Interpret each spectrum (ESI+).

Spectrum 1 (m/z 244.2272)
strong (>30%): 244.227 [precursor]
medium (5-30%): 226.216 [C14H28NO+ (H2O lost)] 189.112 184.169 [C11H22NO+ (C3H8O lost)] 125.096 [C8H13O+] 99.082 97.102 [C7H13+]
weak (<5%): 228.232 227.223 227.131 226.180 216.174 198.188 184.208 170.117 128.143 [C8H18N+] 123.118 121.103 114.129 109.101 [C8H13+] 107.086 [C8H11+] 95.087 93.070 [C7H9+] 91.056 85.066 83.086 [C6H11+] 81.070 [C6H9+] 79.055
-> C14H30NO2+; most likely C14H29NO2 as [M+H]+. No structure assigned. Estimated probability 0.86. Retention time: 210 s.

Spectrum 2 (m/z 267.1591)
strong (>30%): 267.162 [precursor] 263.080 249.148 [C15H21O3+ (H2O lost)] 245.069 227.059 209.117 [C12H17O3+ (C3H6O lost)] 99.044 [C5H7O2+]
medium (5-30%): 233.153 231.138 [C15H19O2+ (2 H2O lost)] 207.138 [C13H19O2+ (C2H4O2 lost)] 191.106 [C12H15O2+ (C3H8O2 lost)] 189.127 [C13H17O+ (C2H6O3 lost)] 163.114 149.096 [C10H13O+] 145.101 [C11H13+] 137.096 [C9H13O+] 127.077 125.096 [C8H13O+] 125.060 [C7H9O2+] 123.080 [C8H11O+] 121.101 [C9H13+] 119.086 [C9H11+] 111.081 [C7H11O+] 109.065 [C7H9O+] 107.086 [C8H11+] 107.049 [C7H7O+] 97.065 [C6H9O+] 81.070 [C6H9+]
-> Composition C15H23O4+; not identified further. Estimated probability 0.99. Retention time: 172 s.

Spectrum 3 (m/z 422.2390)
strong (>30%): 387.201 [C19H31O8+ (H2O + NH3 lost)] 245.138 [C12H21O5+] 227.127 [C12H19O4+] 217.107 [C10H17O5+] 199.099 [C13H13NO+•] 189.115 [C12H15NO+•] 143.070 [C7H11O3+] 125.098
medium (5-30%): 388.205 369.190 [C19H29O7+ (2 H2O + NH3 lost)] 269.175 [C15H25O4+] 246.141 229.143 [C12H21O4+] 228.131 213.112 [C11H17O4+] 175.097 [C8H15O4+] 161.083 [C10H11NO+•] 133.086 125.061 123.043 [C7H7O2+] 109.103 107.086 [C8H11+] 97.102 [C7H13+] 97.065 [C6H9O+] 93.070 [C7H9+] 89.060 [C4H9O2+] 83.086 [C6H11+] 81.070 [C6H9+]
-> Ion formula probably C19H36NO9+. This scan alone may not settle the call. Estimated probability 0.74. Retention time: 217 s.

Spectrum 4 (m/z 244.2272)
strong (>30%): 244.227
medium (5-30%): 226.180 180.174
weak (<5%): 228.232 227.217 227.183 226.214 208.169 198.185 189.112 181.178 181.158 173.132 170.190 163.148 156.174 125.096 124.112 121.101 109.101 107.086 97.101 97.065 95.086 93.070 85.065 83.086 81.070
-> Composition C14H30NO2+; not identified further. Retention time: 225 s.

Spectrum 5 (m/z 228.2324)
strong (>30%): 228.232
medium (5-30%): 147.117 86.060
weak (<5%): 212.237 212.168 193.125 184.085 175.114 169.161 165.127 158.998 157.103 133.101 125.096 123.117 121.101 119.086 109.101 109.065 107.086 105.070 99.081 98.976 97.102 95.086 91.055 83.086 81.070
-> Ion formula probably C14H30NO+. This scan alone may not settle the call. Retention time: 213 s.

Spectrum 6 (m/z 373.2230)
strong (>30%): 373.223 [precursor] 242.175 175.096 [C8H15O4+] 125.096 [C8H13O+] 111.081 [C7H11O+] 97.102 [C7H13+] 83.086 [C6H11+]
medium (5-30%): 303.158 [C18H23O4+ (CH10O3 lost)] 245.142 213.112 [C11H17O4+] 199.133 [C11H19O3+] 189.112 [C9H17O4+] 157.086 [C8H13O3+] 153.091 [C9H13O2+] 143.108 139.075 [C8H11O2+] 137.060 [C8H9O2+] 135.081 [C9H11O+] 129.091 [C7H13O2+] 123.081 [C8H11O+] 107.086 [C8H11+] 99.044 [C5H7O2+] 95.087 93.071 91.056 84.090 81.070 [C6H9+] 79.055 [C6H7+]
-> Ion formula probably C19H33O7+. This scan alone may not settle the call. Estimated probability 0.82. Retention time: 213 s.

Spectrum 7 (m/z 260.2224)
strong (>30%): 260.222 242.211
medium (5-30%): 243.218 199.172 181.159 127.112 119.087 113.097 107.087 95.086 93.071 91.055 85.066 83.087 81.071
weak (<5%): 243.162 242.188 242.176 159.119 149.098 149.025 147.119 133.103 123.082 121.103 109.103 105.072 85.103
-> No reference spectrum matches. Candidate ion formulas, none certain: C14H30NO3+ (50% of fragment height). The first would be C14H29NO3 as [M+H]+. Under C14H30NO3+: fragments: 242.211 C14H28NO2+, 181.159 C12H21O+, 127.112 C8H15O+, 95.086 C7H11+, 91.055 C7H7+. Losses from the precursor: H2O to 242.211. Retention time: 220 s.

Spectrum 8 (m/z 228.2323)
strong (>30%): 228.232 [precursor]
medium (5-30%): 212.237
weak (<5%): 212.207 210.225 183.174 [C12H23O+ (C2H7N lost)] 173.117 147.119 133.101 132.102 125.098 123.118 121.103 119.087 113.061 111.082 109.101 [C8H13+] 107.087 99.081 [C6H11O+] 99.045 97.102 [C7H13+] 95.086 [C7H11+] 93.071 91.055 86.097 [C5H12N+] 85.066 83.086 [C6H11+] 81.070 [C6H9+]
-> Composition C14H30NO+; not identified further. Estimated probability 0.95. Retention time: 232 s.

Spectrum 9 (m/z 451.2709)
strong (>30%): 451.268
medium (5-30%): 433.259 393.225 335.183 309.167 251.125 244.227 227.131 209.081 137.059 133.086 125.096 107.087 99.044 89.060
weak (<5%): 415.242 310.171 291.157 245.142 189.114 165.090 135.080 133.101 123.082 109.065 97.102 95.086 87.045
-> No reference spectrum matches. No confident formula. Losses from the precursor: H2O to 433.259. Fragments with one fitting formula: 125.096 C8H13O+, 109.065 C7H9O+, 99.044 C5H7O2+, 97.102 C7H13+, 95.086 C7H11+, 89.060 C4H9O2+, 87.045 C4H7O2+. Possible markers: 89.060 (polyethylene glycol unit). Retention time: 223 s.

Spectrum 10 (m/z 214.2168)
strong (>30%): 214.216 [precursor]
medium (5-30%): 198.221 85.065 [C5H9O+]
weak (<5%): 196.205 [C13H26N+ (H2O lost)] 113.096 [C7H13O+] 109.101 [C8H13+] 97.101 [C7H13+] 95.086 [C7H11+] 83.086 [C6H11+] 81.070 [C6H9+]
-> Composition C13H28NO+; not identified further. Estimated probability 1.00. Retention time: 219 s.

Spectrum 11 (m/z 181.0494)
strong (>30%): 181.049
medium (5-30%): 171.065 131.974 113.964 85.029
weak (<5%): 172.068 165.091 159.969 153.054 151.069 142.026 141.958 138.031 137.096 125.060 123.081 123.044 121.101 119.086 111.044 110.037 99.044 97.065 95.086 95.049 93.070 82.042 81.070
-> Composition C9H9O4+; not identified further. Retention time: 156 s.

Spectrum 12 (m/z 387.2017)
strong (>30%): 387.200 [precursor] 213.112 [C11H17O4+] 189.112 [C9H17O4+] 175.096 [C8H15O4+] 167.070 [C9H11O3+] 143.070 [C7H11O3+] 125.096 [C8H13O+] 111.081 [C7H11O+] 97.102 [C7H13+] 83.086 [C6H11+]
medium (5-30%): 337.106 319.096 305.080 227.127 [C12H19O4+] 199.096 [C10H15O4+] 191.070 [C11H11O3+] 161.083 157.086 [C8H13O3+] 144.076 139.075 [C8H11O2+] 137.060 [C8H9O2+] 129.091 [C7H13O2+] 125.061 107.086 [C8H11+] 97.065 [C6H9O+] 93.071 89.060 [C4H9O2+] 79.055 [C6H7+]
-> Ion formula probably C19H31O8+. Estimated probability 0.88. Retention time: 212 s.

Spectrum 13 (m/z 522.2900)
strong (>30%): 469.242 [C24H37O9+ (2 H2O + NH3 lost)] 299.148 [C15H23O6+] 189.112 [C9H17O4+] 133.086 125.096 [C8H13O+] 111.044 [C6H7O2+] 97.101 [C7H13+] 89.060 [C4H9O2+]
medium (5-30%): 488.257 487.252 [C24H39O10+ (H2O + NH3 lost)] 470.246 447.346 317.159 [C15H25O7+] 245.142 [C15H19NO2+•] 244.227 [C14H30NO2+] 227.131 [C15H17NO+•] 177.115 [C11H15NO+•] 171.101 [C9H15O3+] 153.091 [C9H13O2+] 135.081 [C9H11O+] 129.055 [C6H9O3+] 107.086 [C8H11+] 102.068 93.070 [C7H9+] 87.044 [C4H7O2+] 83.086 [C6H11+] 83.050 [C5H7O+] 80.055
-> Ion formula probably C24H44NO11+. Estimated probability 0.79. Retention time: 230 s.

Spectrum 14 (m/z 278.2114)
strong (>30%): 278.211 [precursor] 91.055 [C7H7+]
medium (5-30%): 186.149 [C10H20NO2+ (C7H8 lost)]
weak (<5%): 237.091 225.091 211.075 187.152 92.058
-> C17H28NO2+; most likely C17H28NO2 as [M]+. No structure assigned. Class: Benzene and substituted derivatives. Estimated probability 0.88. Retention time: 182 s.
Candidates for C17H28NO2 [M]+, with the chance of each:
- 24% C[N+](C)(CCCCCCCC(=O)O)Cc1ccccc1 (in silico)
- 76% other

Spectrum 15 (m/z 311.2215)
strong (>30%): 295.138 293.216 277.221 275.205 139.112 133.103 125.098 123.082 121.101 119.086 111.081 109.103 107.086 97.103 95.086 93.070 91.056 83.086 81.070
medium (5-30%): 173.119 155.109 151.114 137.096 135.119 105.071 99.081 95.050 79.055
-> Composition C18H31O4+; not identified further. Retention time: 233 s.

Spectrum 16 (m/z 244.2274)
strong (>30%): 244.227 [precursor]
medium (5-30%): 228.232
weak (<5%): 227.220 226.216 [C14H28NO+ (H2O lost)] 226.182 170.190 [C11H24N+ (C3H6O2 lost)] 109.101 [C8H13+] 97.101 [C7H13+] 95.086 [C7H11+] 83.086 [C6H11+] 81.070 [C6H9+]
-> Composition C14H30NO2+; not identified further. Estimated probability 1.00. Retention time: 219 s.

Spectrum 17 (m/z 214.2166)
strong (>30%): 214.216 [precursor]
medium (5-30%): 198.221 99.081 [C6H11O+]
weak (<5%): 197.165 196.206 [C13H26N+ (H2O lost)] 183.968 183.174 [C12H23O+ (CH5N lost)] 182.976 181.973 171.149 161.132 128.143 [C8H18N+ (C5H10O lost)] 127.112 [C8H15O+ (C5H13N lost)] 123.117 109.101 [C8H13+] 100.084 97.101 [C7H13+] 95.086 [C7H11+] 91.055 85.065 [C5H9O+] 83.086 [C6H11+] 81.070 [C6H9+]
-> C13H28NO+; most likely C13H27NO as [M+H]+. No structure assigned. Estimated probability 0.79. Retention time: 226 s.
Candidates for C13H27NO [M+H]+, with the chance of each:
- 10% 12-(methylamino)dodecan-2-one, CNCCCCCCCCCCC(C)=O
- 90% other

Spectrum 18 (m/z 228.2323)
strong (>30%): 228.232 [precursor]
medium (5-30%): 212.237
weak (<5%): 213.043 212.202 [C13H26NO+ (CH4 lost)] 207.034 189.113 183.140 181.178 158.156 148.990 130.980 126.101 125.096 [C8H13O+] 123.119 111.081 [C7H11O+] 109.103 107.086 [C8H11+] 99.082 98.106 97.102 [C7H13+] 95.086 [C7H11+] 93.070 [C7H9+] 91.056 85.066 83.086 [C6H11+] 81.070 [C6H9+]
-> Ion formula probably C14H30NO+. Estimated probability 0.84. Retention time: 224 s.

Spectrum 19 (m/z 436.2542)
strong (>30%): 401.216 [C20H33O8+ (H2O + NH3 lost)] 245.138 [C12H21O5+] 231.122 [C11H19O5+] 227.127 [C12H19O4+] 213.112 [C11H17O4+] 189.112 [C9H17O4+] 175.096 [C8H15O4+] 125.096 [C8H13O+] 83.086 [C6H11+]
medium (5-30%): 402.219 384.209 383.206 [C20H31O7+ (2 H2O + NH3 lost)] 246.141 232.126 228.131 214.115 190.115 176.100 171.101 [C9H15O3+] 157.086 [C8H13O3+] 139.075 [C8H11O2+] 129.091 [C7H13O2+] 111.081 [C7H11O+] 107.086 [C8H11+] 97.101 [C7H13+]
weak (<5%): 153.091 [C9H13O2+] 135.080 [C9H11O+] 126.099
-> Ion formula probably C20H38NO9+. Retention time: 225 s.

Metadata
Source given for the study: environmental samples
MS platform: Q Exactive
Study design: Samples were analyzed by untargeted data-dependent MS/MS to profile the chemicals of the indoor habitat. The runs include blanks and a QC, and no treatment comparison is designed.
Material: surface swab
Extract: 50% ethanol swab
Setting: roommates apartment
Dataset: MS Human Habitat Group 4
